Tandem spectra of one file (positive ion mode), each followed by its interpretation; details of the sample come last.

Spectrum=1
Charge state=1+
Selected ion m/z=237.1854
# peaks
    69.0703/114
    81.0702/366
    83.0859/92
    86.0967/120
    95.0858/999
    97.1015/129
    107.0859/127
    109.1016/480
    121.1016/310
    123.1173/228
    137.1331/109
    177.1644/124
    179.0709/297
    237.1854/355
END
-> Precursor loses C2H4O2 to 177.1644. By mass alone: 137.1331 C10H17+, 123.1173 C9H15+, 121.1016 C9H13+, 109.1016 C8H13+, 107.0859 C8H11+, 97.1015 C7H13+, 95.0858 C7H11+, 86.0967 C5H12N+, 83.0859 C6H11+, 81.0702 C6H9+, 69.0703 C5H9+. Formula: undetermined. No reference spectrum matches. RT = 3.2 min

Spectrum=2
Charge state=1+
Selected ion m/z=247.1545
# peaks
    81.0702/209 [C6H9+ (loss of C6H14O5)]
    95.0858/122 [C7H11+ (loss of C5H12O5)]
    105.0702/315 [C8H9+ (loss of C4H14O5)]
    107.0859/252 [C8H11+ (loss of C4H12O5)]
    121.1017/128 [C9H13+ (loss of C3H10O5)]
    123.1173/261 [C9H15+ (loss of C3H8O5)]
    124.0874/739
    147.1174/830 [C11H15+ (loss of CH8O5)]
    148.1206/119
    165.1279/999 [C11H17O+ (loss of CH6O4)]
    166.1312/120
    183.1387/219 [C11H19O2+ (loss of CH2O2 + H2O)]
    193.1232/134 [C12H17O2+ (loss of 3 H2O)]
    229.1439/260 [C12H21O4+ (loss of H2O)]
END
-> [M+H]+ of C12H22O5; a weak lead is 5-hydroxydodecanedioic acid, O=C(O)CCCCCCC(O)CCCC(=O)O or something close to it. Estimated probability 0.52. RT = 3.2 min.
Candidates for C12H22O5 [M+H]+, with the chance of each: 0.10 3-hydroxydodecanedioic acid, O=C(O)CCCCCCCCC(O)CC(=O)O; 0.04 5-hydroxydodecanedioic acid, O=C(O)CCCCCCC(O)CCCC(=O)O; 0.04 2-hydroxydodecanedioic acid, O=C(O)CCCCCCCCCC(O)C(=O)O; 0.82 not listed

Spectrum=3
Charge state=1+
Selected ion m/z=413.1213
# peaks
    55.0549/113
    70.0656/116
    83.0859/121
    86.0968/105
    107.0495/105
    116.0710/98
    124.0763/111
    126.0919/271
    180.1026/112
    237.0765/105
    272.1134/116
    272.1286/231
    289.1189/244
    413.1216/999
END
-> By mass alone: 126.0919 C7H12NO+, 124.0763 C7H10NO+, 116.0710 C5H10NO2+, 107.0495 C7H7O+, 86.0968 C5H12N+, 83.0859 C6H11+, 70.0656 C4H8N+, 55.0549 C4H7+. Possible markers: 86.0968 (leucine or isoleucine immonium), 70.0656 (proline immonium). Formula candidates: C17H21N2O10+ (score 0.13, explains 100%). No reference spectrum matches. RT = 3.3 min

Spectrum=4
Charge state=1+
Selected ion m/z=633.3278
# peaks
    70.0656/360 [C4H8N+]
    84.0811/193 [C5H10N+]
    86.0967/308 [C5H12N+]
    120.0813/175 [C8H10N+]
    148.0739/660 [C7H11NNaO+]
    150.0920/161 [C9H12NO+]
    180.1025/897 [C10H14NO2+]
    202.0848/999 [C10H13NNaO2+]
    218.0792/260 [C10H13NNaO3+]
    303.1713/159 [C17H23N2O3+]
    313.1528/225
    315.1682/561
    343.1654/342 [C19H23N2O4+]
    508.2446/534
END
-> Best ion formula, uncertain: C33H46N4NaO7+. Another ion of the same compound would help confirm this. Estimated probability 0.71. RT = 3.3 min

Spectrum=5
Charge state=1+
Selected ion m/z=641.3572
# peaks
    108.0811/262 [C7H10N+]
    126.0919/264 [C7H12NO+]
    150.0919/385 [C9H12NO+]
    168.1024/799 [C9H14NO2+]
    178.0869/397 [C10H12NO2+]
    180.1026/312 [C10H14NO2+]
    196.0978/250 [C10H14NO3+]
    275.1760/390 [C16H23N2O2+]
    293.1863/154 [C16H25N2O3+]
    303.1712/666 [C17H23N2O3+]
    321.1816/999 [C17H25N2O4+]
    322.1854/166
    343.1641/174 [C16H25NO7+•]
    484.2451/345 [C26H34N3O6+ (loss of C8H15NO2)]
END
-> Best ion formula, uncertain: C34H49N4O8+. Another ion of the same compound would help confirm this. Estimated probability 0.51. RT = 3.3 min

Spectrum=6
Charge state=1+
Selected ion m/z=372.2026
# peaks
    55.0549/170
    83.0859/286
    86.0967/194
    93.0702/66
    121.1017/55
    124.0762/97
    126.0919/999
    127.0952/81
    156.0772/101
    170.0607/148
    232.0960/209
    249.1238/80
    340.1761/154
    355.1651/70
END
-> Precursor loses CH4O to 340.1761. By mass alone: 156.0772 C6H10N3O2+, 126.0919 C7H12NO+, 124.0762 C7H10NO+, 121.1017 C9H13+, 93.0702 C7H9+, 86.0967 C5H12N+, 83.0859 C6H11+, 55.0549 C4H7+. Possible markers: 86.0967 (leucine or isoleucine immonium). Formula candidates: C18H30NO7+ (score 0.50, explains 77%). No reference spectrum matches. RT = 3.3 min

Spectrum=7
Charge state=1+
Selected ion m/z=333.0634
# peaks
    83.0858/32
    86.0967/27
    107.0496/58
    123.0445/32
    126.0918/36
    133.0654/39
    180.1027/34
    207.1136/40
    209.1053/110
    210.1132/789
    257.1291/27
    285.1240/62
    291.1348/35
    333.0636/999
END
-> Best ion formula, uncertain: C12H14N4NaO4S+. A better scan would help confirm this. RT = 3.4 min

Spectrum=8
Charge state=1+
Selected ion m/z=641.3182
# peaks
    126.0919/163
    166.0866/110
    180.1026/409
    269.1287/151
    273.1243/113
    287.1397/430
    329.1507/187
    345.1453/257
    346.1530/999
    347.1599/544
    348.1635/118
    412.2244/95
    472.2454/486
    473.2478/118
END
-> By mass alone: 126.0919 C7H12NO+. Formula: undetermined. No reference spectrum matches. RT = 3.4 min

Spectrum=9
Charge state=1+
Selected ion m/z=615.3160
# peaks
    146.0582/63 [C7H9NNaO+]
    148.0738/415 [C7H11NNaO+]
    189.0769/68
    190.0846/453 [C9H13NNaO2+]
    202.0847/999 [C10H13NNaO2+]
    281.1632/85 [C16H22N2NaO+]
    313.1529/163
    315.1687/242 [C16H24N2NaO3+]
    325.1531/122 [C17H22N2NaO3+]
    327.1687/109 [C17H24N2NaO3+]
    365.1481/90
    366.1554/141
    367.1630/76
    492.2478/90 [C26H35N3NaO5+ (loss of C7H9NO)]
END
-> [M+Na]+ of C33H44N4O6; best candidate, uncertain: Urobilinogen, CCC1=C(C)C(Cc2[nH]c(Cc3[nH]c(CC4NC(=O)C(C)=C4CC)c(C)c3CCC(=O)O)c(CCC(=O)O)c2C)NC1=O. Class: Tetrapyrroles and derivatives. Estimated probability 0.63. RT = 3.4 min.
Candidates for C33H44N4O6 [M+Na]+, with the chance of each: 0.63 Urobilinogen, CCC1=C(C)C(Cc2[nH]c(Cc3[nH]c(CC4NC(=O)C(C)=C4CC)c(C)c3CCC(=O)O)c(CCC(=O)O)c2C)NC1=O; 0.04 CCC1=C(C)C(Cc2[nH]c(Cc3[nH]c(CC4NC(=O)C(CC)=C4C)c(C)c3CCC(=O)O)c(CCC(=O)O)c2C)NC1=O; 0.33 not listed

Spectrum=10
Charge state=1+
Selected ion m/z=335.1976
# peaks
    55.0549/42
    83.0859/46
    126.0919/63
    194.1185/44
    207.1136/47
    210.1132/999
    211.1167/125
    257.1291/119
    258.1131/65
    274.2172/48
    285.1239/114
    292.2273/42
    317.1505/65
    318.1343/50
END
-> By mass alone: 126.0919 C7H12NO+. Formula candidates: C18H27N2O4+ (score 0.12, explains 61%). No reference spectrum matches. RT = 3.4 min

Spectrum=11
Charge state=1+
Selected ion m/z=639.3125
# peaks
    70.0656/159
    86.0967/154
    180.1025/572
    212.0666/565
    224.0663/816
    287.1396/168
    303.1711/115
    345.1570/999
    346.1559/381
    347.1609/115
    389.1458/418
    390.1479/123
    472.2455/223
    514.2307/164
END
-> By mass alone: 86.0967 C5H12N+, 70.0656 C4H8N+. Possible markers: 86.0967 (leucine or isoleucine immonium), 70.0656 (proline immonium). Formula: undetermined. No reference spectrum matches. RT = 3.4 min

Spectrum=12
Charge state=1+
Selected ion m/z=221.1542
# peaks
    81.0702/236 [C6H9+ (loss of C8H12O2)]
    93.0702/350 [C7H9+ (loss of C7H12O2)]
    95.0858/208 [C7H11+ (loss of C7H10O2)]
    107.0861/171 [C8H11+ (loss of C6H10O2)]
    119.0861/240 [C9H11+ (loss of C5H10O2)]
    123.0809/211 [C8H11O+ (loss of C6H10O)]
    161.1330/154 [C12H17+ (loss of C2H4O2)]
    162.0918/999
    175.1487/173 [C13H19+ (loss of CH2O2)]
    180.1026/610
    185.1331/148 [C14H17+ (loss of 2 H2O)]
    193.1598/126 [C13H21O+ (loss of CO)]
    203.1441/339 [C14H19O+ (loss of H2O)]
    221.1544/400 [C14H21O2+ (precursor)]
END
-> Ion formula C14H21O2+; adduct and structure open. Estimated probability 1.00. RT = 3.5 min

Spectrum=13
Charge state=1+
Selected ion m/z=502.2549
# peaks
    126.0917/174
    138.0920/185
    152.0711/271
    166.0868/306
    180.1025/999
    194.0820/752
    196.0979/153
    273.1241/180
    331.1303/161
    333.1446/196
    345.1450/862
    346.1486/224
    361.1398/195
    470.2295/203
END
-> Precursor loses CH4O to 470.2295. By mass alone: 152.0711 C8H10NO2+, 138.0920 C8H12NO+, 126.0917 C7H12NO+. Formula: undetermined. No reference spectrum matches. RT = 3.5 min

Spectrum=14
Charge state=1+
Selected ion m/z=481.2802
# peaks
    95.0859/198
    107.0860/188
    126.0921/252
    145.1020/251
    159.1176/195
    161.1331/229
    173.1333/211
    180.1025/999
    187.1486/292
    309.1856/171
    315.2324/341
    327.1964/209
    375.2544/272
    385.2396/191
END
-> By mass alone: 173.1333 C13H17+, 161.1331 C12H17+, 159.1176 C12H15+, 145.1020 C11H13+, 126.0921 C7H12NO+, 107.0860 C8H11+, 95.0859 C7H11+. Formula: undetermined. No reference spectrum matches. RT = 3.5 min

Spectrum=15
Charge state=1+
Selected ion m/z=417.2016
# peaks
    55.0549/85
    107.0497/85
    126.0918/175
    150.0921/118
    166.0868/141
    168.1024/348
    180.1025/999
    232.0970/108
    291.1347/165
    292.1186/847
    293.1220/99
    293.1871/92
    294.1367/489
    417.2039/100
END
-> By mass alone: 150.0921 C9H12NO+, 126.0918 C7H12NO+, 107.0497 C7H7O+, 55.0549 C4H7+. Formula: undetermined. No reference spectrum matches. RT = 3.5 min

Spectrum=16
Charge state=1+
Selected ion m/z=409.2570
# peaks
    81.0702/19 [C6H9+]
    86.0966/18
    105.0701/19 [C8H9+]
    121.1017/15 [C9H13+]
    124.0762/18
    137.0605/18 [C8H9O2+]
    166.0868/29
    180.1025/50
    284.1138/47
    317.1505/19
    349.2357/303 [C19H34NaO4+ (loss of C2H4O2)]
    350.2390/63
    359.1618/17
    409.2570/999 [C21H38NaO6+ (precursor)]
END
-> Ion C21H38NaO6+, likely [M+Na]+ of C21H38O6; structure open. Estimated probability 0.89. RT = 3.5 min

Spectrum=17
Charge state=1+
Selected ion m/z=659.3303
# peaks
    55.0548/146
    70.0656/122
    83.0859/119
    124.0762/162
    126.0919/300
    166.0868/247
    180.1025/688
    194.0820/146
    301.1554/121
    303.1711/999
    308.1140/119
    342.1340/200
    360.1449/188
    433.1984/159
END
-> By mass alone: 126.0919 C7H12NO+, 124.0762 C7H10NO+, 83.0859 C6H11+, 70.0656 C4H8N+, 55.0548 C4H7+. Formula candidates: C33H47N4O10+ (score 0.09, explains 100%). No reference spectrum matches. RT = 3.5 min

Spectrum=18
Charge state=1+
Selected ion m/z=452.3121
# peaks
    81.0702/110 [C6H9+]
    83.0859/87 [C6H11+]
    95.0606/116 [C5H7N2+]
    95.0857/105 [C7H11+]
    104.1073/87 [C5H14NO+]
    110.0716/903 [C5H8N3+]
    156.0771/519 [C6H10N3O2+]
    166.0866/97 [C9H12NO2+]
    180.1024/313 [C10H14NO2+]
    326.1592/248
    327.1348/210
    328.1190/125
    406.3075/193 [C23H40N3O3+ (loss of CH2O2)]
    452.3131/999 [C24H42N3O5+ (precursor)]
END
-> Ion C24H42N3O5+, likely [M+H]+ of C24H41N3O5; structure open. Estimated probability 0.79. RT = 3.5 min.
Candidates for C24H41N3O5 [M+H]+, with the chance of each: 0.08 O=C(CCCCCCCC1OC1CCCCCCCCO)NC(Cc1cnc[nH]1)C(=O)O (in silico); 0.08 O=C(O)CCCCCCCCCCCCCCCCC(=O)NC(Cc1cnc[nH]1)C(=O)O (in silico); 0.84 not listed

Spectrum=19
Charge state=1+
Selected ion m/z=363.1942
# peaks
    83.0858/93 [C6H11+]
    95.0858/66 [C7H11+]
    126.0918/124 [C7H12NO+]
    133.1017/226 [C10H13+]
    150.0919/76 [C9H12NO+]
    162.0916/69 [C10H12NO+]
    178.0869/330 [C10H12NO2+ (loss of C9H15NO3)]
    180.1025/109 [C10H14NO2+ (loss of C9H13NO3)]
    206.0816/60 [C11H12NO3+ (loss of C8H15NO2)]
    220.0974/999 [C12H14NO3+ (loss of C7H13NO2)]
    221.1009/176
    238.1079/580 [C12H16NO4+ (loss of C7H11NO)]
    239.1111/76
    273.1857/93 [C18H25O2+ (loss of CH2N2O3)]
END
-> Ion C19H27N2O5+, likely [M+H]+ of C19H26N2O5; structure open. Estimated probability 0.71. RT = 3.6 min

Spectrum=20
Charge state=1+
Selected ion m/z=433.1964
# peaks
    101.0236/218 [C4H5O3+]
    124.0762/171 [C7H10NO+]
    138.0919/165 [C8H12NO+]
    166.0867/742 [C9H12NO2+]
    180.1025/865 [C10H14NO2+]
    202.0862/165 [C12H12NO2+]
    206.0819/224 [C11H12NO3+]
    220.0974/225 [C12H14NO3+]
    248.0923/215 [C13H14NO4+ (loss of C9H15NO3)]
    266.1029/999 [C13H16NO5+ (loss of C9H13NO2)]
    267.1063/170
    290.1028/229 [C15H16NO5+ (loss of C7H13NO2)]
    294.0979/594 [C14H16NO6+ (loss of C8H13NO)]
    433.1981/186 [C22H29N2O7+ (precursor)]
END
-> Best ion formula, uncertain: C22H29N2O7+. A better scan would help confirm this. Estimated probability 0.90. RT = 3.6 min

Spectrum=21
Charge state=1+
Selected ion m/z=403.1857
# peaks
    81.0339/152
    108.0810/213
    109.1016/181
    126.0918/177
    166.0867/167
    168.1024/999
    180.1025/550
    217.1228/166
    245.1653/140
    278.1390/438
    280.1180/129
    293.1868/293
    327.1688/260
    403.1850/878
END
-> By mass alone: 126.0918 C7H12NO+, 109.1016 C8H13+, 108.0810 C7H10N+, 81.0339 C5H5O+. Formula: undetermined. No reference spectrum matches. RT = 3.6 min

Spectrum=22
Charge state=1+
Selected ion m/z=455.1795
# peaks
    69.0704/64 [C5H9+]
    81.0702/88 [C6H9+]
    84.0812/69 [C5H10N+]
    95.0859/57 [C7H11+]
    121.1018/58 [C9H13+]
    133.1019/67 [C10H13+]
    180.1026/156 [C10H14NO2+]
    202.0847/157 [C10H13NNaO2+]
    303.1713/57 [C17H23N2O3+ (loss of C5H5NaO4)]
    311.1375/88 [C16H20N2NaO3+ (loss of C6H8O4)]
    327.1687/157 [C17H24N2NaO3+ (loss of C5H4O4)]
    331.1661/61 [C18H23N2O4+ (loss of C4H5NaO3)]
    355.1636/59 [C18H24N2NaO4+ (loss of C4H4O3)]
    455.1799/999 [C22H28N2NaO7+ (precursor)]
END
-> Ion C22H28N2NaO7+, likely [M+Na]+ of C22H28N2O7; structure open. Estimated probability 0.78. RT = 3.6 min

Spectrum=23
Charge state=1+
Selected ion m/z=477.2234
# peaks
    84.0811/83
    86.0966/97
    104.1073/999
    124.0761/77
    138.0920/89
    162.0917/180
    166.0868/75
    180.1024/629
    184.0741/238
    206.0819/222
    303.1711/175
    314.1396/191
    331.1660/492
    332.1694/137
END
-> Precursor loses C6H10O4 to 331.1660. By mass alone: 138.0920 C8H12NO+, 124.0761 C7H10NO+, 104.1073 C5H14NO+, 86.0966 C5H12N+, 84.0811 C5H10N+. Possible markers: 104.1073 (choline). Formula: undetermined. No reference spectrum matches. RT = 3.6 min

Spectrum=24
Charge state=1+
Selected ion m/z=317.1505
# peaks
    78.0376/183
    79.0546/135 [C6H7+]
    81.0702/151 [C6H9+]
    93.0702/159 [C7H9+]
    95.0857/116 [C7H11+]
    107.0859/147 [C8H11+]
    137.0603/263 [C8H9O2+ (loss of C9H12N2O2)]
    163.1485/375
    194.1185/638 [C11H16NO2+ (loss of C6H5NO2)]
    243.1133/190 [C14H15N2O2+ (loss of C3H6O2)]
    257.1290/686 [C15H17N2O2+ (loss of C2H4O2)]
    258.1326/128
    285.1241/999 [C16H17N2O3+ (loss of CH4O)]
    286.1276/179
END
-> Ion C17H21N2O4+, likely [M+H]+ of C17H20N2O4; structure open. Estimated probability 0.77. RT = 3.7 min

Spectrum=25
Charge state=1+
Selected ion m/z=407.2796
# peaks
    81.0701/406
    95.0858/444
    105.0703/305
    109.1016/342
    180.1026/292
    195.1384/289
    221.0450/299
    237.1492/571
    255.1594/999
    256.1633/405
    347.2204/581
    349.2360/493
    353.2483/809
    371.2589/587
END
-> Precursor loses 2 H2O to 371.2589, 3 H2O to 353.2483. By mass alone: 109.1016 C8H13+, 105.0703 C8H9+, 95.0858 C7H11+, 81.0701 C6H9+. Formula: undetermined. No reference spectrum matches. RT = 3.7 min

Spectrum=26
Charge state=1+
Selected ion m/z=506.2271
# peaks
    81.0702/197 [C6H9+]
    109.1016/231 [C8H13+]
    133.1016/172 [C10H13+]
    146.0581/194 [C7H9NNaO+]
    180.1027/266 [C10H14NO2+]
    202.0847/999 [C10H13NNaO2+]
    216.0635/238 [C10H11NNaO3+]
    217.0717/175 [C9H13O6+]
    291.1708/203 [C16H23N2O3+]
    313.1528/658 [C16H22N2NaO3+ (loss of C10H11NO3)]
    315.1686/195 [C16H24N2NaO3+ (loss of C10H9NO3)]
    325.1530/187 [C17H22N2NaO3+ (loss of C9H11NO3)]
    337.1533/164 [C18H22N2NaO3+ (loss of C8H11NO3)]
    506.2276/579 [C26H33N3NaO6+ (precursor)]
END
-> Ion C26H33N3NaO6+, likely [M+Na]+ of C26H33N3O6; structure open. A better scan would help confirm this. Estimated probability 0.71. RT = 3.7 min

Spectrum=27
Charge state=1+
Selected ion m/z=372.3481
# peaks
    81.0702/104 [C6H9+]
    95.0858/87 [C7H11+]
    105.0703/65 [C8H9+]
    107.0859/69 [C8H11+]
    109.1015/57 [C8H13+]
    119.0861/76 [C9H11+]
    121.1016/59 [C9H13+]
    145.1018/79 [C11H13+]
    147.1174/59 [C11H15+]
    159.1173/67 [C12H15+]
    202.0846/136
    325.1530/87
    355.2643/210
    372.3481/999 [C22H46NO3+ (precursor)]
END
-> Best ion formula, uncertain: C22H46NO3+. The call may need more than this one scan. Estimated probability 0.56. RT = 3.7 min

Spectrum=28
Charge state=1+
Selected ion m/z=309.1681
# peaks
    67.0547/36 [C5H7+]
    79.0546/35 [C6H7+]
    81.0702/66 [C6H9+]
    93.0702/39 [C7H9+]
    95.0858/68 [C7H11+]
    107.0859/50 [C8H11+]
    109.1016/44 [C8H13+]
    121.1017/49 [C9H13+ (loss of C6H13NaO5)]
    126.0918/32
    133.1019/41 [C10H13+ (loss of C5H13NaO5)]
    147.0446/68 [C9H7O2+ (loss of C6H19NaO3)]
    275.2010/94
    293.2119/134
    309.1680/999 [C15H26NaO5+ (precursor)]
END
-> Best ion formula, uncertain: C15H26NaO5+. Estimated probability 0.58. RT = 3.7 min

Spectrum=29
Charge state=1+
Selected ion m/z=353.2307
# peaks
    81.0701/120 [C6H9+]
    93.0702/94 [C7H9+]
    95.0859/78 [C7H11+]
    105.0701/92 [C8H9+]
    107.0857/63 [C8H11+]
    119.0860/66 [C9H11+]
    121.1016/73 [C9H13+]
    133.1018/63 [C10H13+]
    135.1172/70 [C10H15+]
    145.1017/66 [C11H13+]
    159.1170/68 [C12H15+ (loss of C6H19NaO5)]
    161.1328/53 [C12H17+ (loss of C6H17NaO5)]
    180.1024/240
    353.2305/999 [C18H34NaO5+ (precursor)]
END
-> Ion C18H34NaO5+, likely [M+Na]+ of C18H34O5; structure open. A better scan would help confirm this. Estimated probability 0.72. RT = 3.8 min

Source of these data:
Source: Homo sapiens
Mass spectrometer: Q Exactive
Study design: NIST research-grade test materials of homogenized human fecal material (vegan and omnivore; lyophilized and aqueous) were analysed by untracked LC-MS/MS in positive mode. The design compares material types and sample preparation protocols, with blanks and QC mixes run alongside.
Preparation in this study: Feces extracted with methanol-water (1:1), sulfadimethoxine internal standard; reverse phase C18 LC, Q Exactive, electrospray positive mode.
Material form: lyophilized
Treatment: omnivore diet
Material: feces
Extract: methanol-water (1:1)
Method: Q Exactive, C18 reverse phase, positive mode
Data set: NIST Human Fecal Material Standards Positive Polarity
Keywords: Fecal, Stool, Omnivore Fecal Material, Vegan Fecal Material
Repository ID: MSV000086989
